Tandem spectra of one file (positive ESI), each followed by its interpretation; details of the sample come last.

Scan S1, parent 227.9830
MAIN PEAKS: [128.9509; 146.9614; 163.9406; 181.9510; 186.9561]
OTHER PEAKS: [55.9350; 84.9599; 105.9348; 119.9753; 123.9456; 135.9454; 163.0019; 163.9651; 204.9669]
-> Likely inorganic or metal-containing ion. Estimated probability 0.80. RT 0.7 min.

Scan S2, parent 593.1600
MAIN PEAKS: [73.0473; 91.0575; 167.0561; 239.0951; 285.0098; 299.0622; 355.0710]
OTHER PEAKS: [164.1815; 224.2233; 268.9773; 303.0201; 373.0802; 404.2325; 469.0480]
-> Likely siloxane background ion. Estimated probability 0.95. RT 0.9 min.

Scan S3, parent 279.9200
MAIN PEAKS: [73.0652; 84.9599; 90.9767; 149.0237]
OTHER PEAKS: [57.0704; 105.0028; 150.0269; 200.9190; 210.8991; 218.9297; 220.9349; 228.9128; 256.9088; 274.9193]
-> Likely inorganic or metal-containing ion. Estimated probability 0.80. RT 1.6 min.

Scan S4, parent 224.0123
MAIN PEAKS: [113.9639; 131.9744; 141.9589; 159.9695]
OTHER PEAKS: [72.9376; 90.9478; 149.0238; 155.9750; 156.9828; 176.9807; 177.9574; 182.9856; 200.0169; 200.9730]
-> Likely inorganic or metal-containing ion. Estimated probability 0.80. RT 1.8 min.

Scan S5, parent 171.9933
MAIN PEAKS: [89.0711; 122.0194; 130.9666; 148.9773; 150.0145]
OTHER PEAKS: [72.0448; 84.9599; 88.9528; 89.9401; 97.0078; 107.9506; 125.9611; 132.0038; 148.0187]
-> Formula: undetermined. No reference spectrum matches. RT 1.8 min.

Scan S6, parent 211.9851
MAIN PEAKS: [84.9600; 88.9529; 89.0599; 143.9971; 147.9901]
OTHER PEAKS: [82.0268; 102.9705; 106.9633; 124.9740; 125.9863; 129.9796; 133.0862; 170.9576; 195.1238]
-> Formula: undetermined. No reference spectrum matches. RT 2.1 min.

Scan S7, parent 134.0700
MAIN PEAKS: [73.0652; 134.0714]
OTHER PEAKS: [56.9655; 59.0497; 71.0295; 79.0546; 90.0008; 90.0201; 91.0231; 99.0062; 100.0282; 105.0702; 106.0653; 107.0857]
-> Low-mass fragments fit 79.0546 C6H7+, 59.0497 C3H7O+. Formula: undetermined. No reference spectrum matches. RT 2.1 min.

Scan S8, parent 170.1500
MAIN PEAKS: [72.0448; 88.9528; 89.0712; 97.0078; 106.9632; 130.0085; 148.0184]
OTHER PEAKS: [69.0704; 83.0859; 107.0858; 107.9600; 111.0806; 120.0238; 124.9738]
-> Formula: undetermined. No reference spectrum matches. RT 2.2 min.

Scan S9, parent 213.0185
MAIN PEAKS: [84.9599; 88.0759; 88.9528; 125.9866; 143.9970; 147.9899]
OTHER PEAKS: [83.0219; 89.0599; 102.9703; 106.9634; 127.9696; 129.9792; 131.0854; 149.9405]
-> Likely inorganic or metal-containing ion. Estimated probability 0.80. RT 2.2 min.

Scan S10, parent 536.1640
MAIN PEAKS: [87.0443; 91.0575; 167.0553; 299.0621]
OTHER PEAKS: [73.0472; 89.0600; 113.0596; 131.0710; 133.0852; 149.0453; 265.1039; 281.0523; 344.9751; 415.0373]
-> Likely siloxane background ion. Estimated probability 0.95. RT 2.2 min.

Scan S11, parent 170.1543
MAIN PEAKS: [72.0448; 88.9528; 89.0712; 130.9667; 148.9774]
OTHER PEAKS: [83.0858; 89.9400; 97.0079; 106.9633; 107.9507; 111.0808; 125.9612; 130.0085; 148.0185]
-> Fragments: 83.0858 C6H11+, 72.0448 C3H6NO+. Tentative composition C10H20NO+. Much of the strong signal is not assigned to this ion. RT 2.4 min.

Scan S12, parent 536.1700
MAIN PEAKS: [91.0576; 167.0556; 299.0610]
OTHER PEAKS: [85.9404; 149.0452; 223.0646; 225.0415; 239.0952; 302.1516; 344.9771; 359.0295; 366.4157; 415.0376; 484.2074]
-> Likely siloxane background ion. Estimated probability 0.95. RT 2.4 min.

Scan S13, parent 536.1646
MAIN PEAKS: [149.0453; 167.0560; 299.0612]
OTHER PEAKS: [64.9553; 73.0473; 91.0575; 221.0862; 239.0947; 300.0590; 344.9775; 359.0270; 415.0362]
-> Likely siloxane background ion. Estimated probability 0.95. RT 3.1 min.

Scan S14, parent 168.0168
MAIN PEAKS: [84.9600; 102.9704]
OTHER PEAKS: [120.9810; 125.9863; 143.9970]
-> Likely inorganic or metal-containing ion. Estimated probability 0.80. RT 3.8 min.

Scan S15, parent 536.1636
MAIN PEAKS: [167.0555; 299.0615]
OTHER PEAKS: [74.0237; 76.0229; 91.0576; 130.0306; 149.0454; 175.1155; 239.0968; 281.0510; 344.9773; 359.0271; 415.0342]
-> Likely siloxane background ion. Estimated probability 0.95. RT 4.0 min.

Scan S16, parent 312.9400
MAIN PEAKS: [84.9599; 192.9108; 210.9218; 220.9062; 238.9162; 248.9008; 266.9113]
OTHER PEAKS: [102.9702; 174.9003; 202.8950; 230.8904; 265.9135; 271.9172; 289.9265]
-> Likely inorganic or metal-containing ion. Estimated probability 0.80. RT 4.0 min.

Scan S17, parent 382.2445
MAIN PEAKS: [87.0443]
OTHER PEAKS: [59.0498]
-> Low-mass fragments fit 87.0443 C4H7O2+, 59.0498 C3H7O+. Ranked ion formulas (unconfirmed): C17H36NO8+ (93% of fragment height). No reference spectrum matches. RT 4.3 min.

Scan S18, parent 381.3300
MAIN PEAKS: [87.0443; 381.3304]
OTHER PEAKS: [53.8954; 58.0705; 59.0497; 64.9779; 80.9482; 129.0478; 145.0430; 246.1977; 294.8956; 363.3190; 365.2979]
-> Low-mass fragments fit 87.0443 C4H7O2+, 59.0497 C3H7O+. Formula: undetermined. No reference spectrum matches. RT 4.4 min.

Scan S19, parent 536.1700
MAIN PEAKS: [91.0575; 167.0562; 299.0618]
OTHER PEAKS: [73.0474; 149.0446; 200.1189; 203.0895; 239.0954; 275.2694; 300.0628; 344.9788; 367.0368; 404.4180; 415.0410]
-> Likely siloxane background ion. Estimated probability 0.95. RT 4.5 min.

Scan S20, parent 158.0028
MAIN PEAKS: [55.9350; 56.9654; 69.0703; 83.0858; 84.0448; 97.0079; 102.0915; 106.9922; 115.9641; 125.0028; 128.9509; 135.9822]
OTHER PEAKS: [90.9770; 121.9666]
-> Formula: undetermined. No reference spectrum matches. RT 4.6 min.

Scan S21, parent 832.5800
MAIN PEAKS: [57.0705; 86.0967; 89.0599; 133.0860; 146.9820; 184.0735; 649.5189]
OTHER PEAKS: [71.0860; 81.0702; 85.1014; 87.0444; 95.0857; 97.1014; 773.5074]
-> Ion C46H84NNaO8P+, likely [M+Na]+ of C46H84NO8P; structure open. Likely class: Glycerophospholipids. Estimated probability 0.82. RT 5.4 min.

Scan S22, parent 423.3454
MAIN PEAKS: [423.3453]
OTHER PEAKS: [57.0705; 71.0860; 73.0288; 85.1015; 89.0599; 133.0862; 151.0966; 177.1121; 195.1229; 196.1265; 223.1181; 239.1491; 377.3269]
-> Low-mass fragments fit 89.0599 C4H9O2+, 73.0288 C3H5O2+, 71.0860 C5H11+. Often a marker: 89.0599 (polyethylene glycol unit); isomers are possible. Formula: undetermined. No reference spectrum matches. RT 5.4 min.

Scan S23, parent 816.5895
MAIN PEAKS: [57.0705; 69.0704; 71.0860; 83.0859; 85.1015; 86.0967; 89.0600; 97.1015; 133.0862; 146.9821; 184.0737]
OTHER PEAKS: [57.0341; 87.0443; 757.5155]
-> Mass differences fit C3H9N to 757.5155. Low-mass fragments fit 89.0600 C4H9O2+, 86.0967 C5H12N+, 57.0705 C4H9+. Often a marker: 89.0600 (polyethylene glycol unit); isomers are possible. Formula: undetermined. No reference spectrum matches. RT 5.4 min.

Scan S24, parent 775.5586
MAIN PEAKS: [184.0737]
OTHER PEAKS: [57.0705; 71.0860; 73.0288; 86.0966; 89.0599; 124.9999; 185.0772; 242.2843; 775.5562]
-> Tentative composition C39H81N2NaO9P+. This ion alone may not settle the call. Estimated probability 0.79. RT 5.5 min.

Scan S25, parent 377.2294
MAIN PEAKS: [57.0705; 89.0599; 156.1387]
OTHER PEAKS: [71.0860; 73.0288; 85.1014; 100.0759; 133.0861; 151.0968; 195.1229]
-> Low-mass fragments fit 89.0599 C4H9O2+, 73.0288 C3H5O2+, 57.0705 C4H9+. Often a marker: 89.0599 (polyethylene glycol unit); isomers are possible. Ranked ion formulas (unconfirmed): C17H33N2O7+ (94% of fragment height). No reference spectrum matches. RT 5.5 min.

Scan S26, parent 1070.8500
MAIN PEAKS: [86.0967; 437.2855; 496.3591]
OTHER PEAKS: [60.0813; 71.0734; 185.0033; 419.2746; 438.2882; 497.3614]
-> Low-mass fragments fit 86.0967 C5H12N+, 60.0813 C3H10N+. Formula: undetermined. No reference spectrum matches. RT 5.5 min.

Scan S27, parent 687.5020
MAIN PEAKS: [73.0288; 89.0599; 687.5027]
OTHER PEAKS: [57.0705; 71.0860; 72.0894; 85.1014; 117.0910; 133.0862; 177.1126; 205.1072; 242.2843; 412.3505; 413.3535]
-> Low-mass fragments fit 89.0599 C4H9O2+, 73.0288 C3H5O2+, 71.0860 C5H11+. Often a marker: 89.0599 (polyethylene glycol unit); isomers are possible. Formula: undetermined. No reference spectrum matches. RT 5.6 min.

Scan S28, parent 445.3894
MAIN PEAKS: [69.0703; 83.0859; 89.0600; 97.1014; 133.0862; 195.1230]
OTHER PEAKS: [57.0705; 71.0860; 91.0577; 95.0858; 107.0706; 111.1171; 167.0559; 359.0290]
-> Tentatively 2-[2-[2-(2-octadec-9-enoxyethoxy)ethoxy]ethoxy]ethanol, CCCCCCCCC=CCCCCCCCCOCCOCCOCCOCCO or a related isomer (C26H52O5, [M+H]+). Likely class: Organooxygen compounds. Estimated probability 0.58. RT 5.6 min.
Chance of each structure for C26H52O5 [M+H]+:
- 2-[2-[2-(2-octadec-9-enoxyethoxy)ethoxy]ethoxy]ethanol, CCCCCCCCC=CCCCCCCCCOCCOCCOCCOCCO (0.58)
- something else (0.42)

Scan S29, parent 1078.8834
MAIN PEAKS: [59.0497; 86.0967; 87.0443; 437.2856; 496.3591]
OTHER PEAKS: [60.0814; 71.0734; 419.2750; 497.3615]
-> Fragment formulas: 496.3591 C35H46NO+, 87.0443 C4H7O2+. Tentative composition C71H116NO6+. Estimated probability 0.61. RT 5.6 min.

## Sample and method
Instrument: Q Exactive
Study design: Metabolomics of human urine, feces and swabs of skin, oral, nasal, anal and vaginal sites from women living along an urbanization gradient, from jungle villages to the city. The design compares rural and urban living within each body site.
Sample metadata: run type: blank; method: C18 positive ESI, Q Exactive
Title: Amerindians UrbanizationGradient
